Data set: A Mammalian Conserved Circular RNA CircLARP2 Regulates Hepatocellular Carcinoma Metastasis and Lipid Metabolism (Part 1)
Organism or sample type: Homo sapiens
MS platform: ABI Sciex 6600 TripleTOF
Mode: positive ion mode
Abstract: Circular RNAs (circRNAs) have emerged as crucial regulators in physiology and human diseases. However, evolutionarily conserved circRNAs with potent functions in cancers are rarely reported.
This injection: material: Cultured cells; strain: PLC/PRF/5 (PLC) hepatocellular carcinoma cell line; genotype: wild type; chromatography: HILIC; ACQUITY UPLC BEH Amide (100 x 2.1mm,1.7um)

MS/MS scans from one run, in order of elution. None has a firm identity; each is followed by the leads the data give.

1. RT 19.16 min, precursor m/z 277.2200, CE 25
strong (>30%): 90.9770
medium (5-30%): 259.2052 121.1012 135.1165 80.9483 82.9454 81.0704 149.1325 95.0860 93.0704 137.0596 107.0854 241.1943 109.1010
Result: Unassigned.

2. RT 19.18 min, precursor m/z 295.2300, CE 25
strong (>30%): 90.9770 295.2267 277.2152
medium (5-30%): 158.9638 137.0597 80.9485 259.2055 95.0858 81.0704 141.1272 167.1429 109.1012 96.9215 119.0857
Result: By mass alone: 95.0858 C7H11+, 81.0704 C6H9+.

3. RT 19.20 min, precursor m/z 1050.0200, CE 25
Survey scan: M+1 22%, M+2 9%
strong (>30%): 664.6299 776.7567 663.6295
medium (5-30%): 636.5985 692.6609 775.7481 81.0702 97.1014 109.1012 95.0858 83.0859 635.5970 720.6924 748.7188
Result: Ion formula C67H134NO6+; adduct and structure open. The selected precursor is its M+1 isotope peak.
